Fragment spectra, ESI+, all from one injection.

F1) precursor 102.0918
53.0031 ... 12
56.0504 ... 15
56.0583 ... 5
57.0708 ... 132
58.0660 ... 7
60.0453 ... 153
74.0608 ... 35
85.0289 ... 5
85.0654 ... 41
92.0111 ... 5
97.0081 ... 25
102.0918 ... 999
Neutral losses: NH3 to 85.0654, C2H4 to 74.0608, C3H6 to 60.0453, CH3NO to 57.0708. Fragments with one fitting formula: 85.0654 C5H9O+, 74.0608 C3H8NO+. Formula: undetermined. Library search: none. tR 6.1 min.

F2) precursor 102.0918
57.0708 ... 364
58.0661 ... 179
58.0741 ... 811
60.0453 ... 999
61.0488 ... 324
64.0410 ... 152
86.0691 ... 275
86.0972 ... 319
Neutral losses: C3H6 to 60.0453, CH3NO to 57.0708. Fragments with one fitting formula: 86.0972 C5H12N+. Often a marker: 86.0972 (leucine or isoleucine immonium); isomers are possible. Formula: undetermined. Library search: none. tR 6.2 min.

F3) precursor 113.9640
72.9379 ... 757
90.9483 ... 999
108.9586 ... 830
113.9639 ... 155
Probably not a sample metabolite as such: iron adduct ion, FeC2H4NO+. tR 6.2 min.

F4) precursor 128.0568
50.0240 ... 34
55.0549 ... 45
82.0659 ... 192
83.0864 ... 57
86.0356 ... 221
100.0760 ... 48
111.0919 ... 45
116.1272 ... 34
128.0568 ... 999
[M+H]+ of C3H5N5O, probably Ammeline, Nc1nc(N)nc(O)n1. tR 6.2 min.

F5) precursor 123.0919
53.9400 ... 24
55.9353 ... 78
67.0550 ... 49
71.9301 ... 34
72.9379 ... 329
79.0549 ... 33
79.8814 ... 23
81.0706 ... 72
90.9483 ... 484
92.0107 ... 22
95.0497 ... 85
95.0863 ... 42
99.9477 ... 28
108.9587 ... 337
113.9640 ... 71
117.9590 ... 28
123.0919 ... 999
Best ion formula, uncertain: C7H11N2+. This spectrum alone may not be enough to confirm it. Much of the strong signal is not assigned to this ion. tR 6.2 min.

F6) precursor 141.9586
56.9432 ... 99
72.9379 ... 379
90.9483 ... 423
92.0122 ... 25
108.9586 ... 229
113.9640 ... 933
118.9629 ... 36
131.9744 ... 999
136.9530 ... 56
Reads as inorganic or metal-containing ion. tR 6.2 min.

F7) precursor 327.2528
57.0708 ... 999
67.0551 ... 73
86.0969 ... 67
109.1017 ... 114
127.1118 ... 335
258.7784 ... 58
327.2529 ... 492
Best ion formula, uncertain: C19H35O4+. tR 6.2 min.
Assigned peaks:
  327.2529 = precursor
  127.1118 = C8H15O+
  109.1017 = C8H13+
  67.0551 = C5H7+
  57.0708 = C4H9+

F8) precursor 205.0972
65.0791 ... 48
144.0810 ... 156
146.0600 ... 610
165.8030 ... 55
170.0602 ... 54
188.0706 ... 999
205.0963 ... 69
[M+H]+ of C11H12N2O2, probably Tryptophan, NC(Cc1c[nH]c2ccccc12)C(=O)O. tR 6.3 min.
Possible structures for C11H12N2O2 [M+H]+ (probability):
  Tryptophan, NC(Cc1c[nH]c2ccccc12)C(=O)O: 82%
  none of these: 18%
Assigned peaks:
  205.0963 = precursor
  188.0706 = C11H10NO2+
  170.0602 = C11H8NO+
  146.0600 = C9H8NO+
  144.0810 = C10H10N+

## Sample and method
MS platform: Q Exactive
Method: iterative inclusion list acquisition
Material: sewage sludge
Title: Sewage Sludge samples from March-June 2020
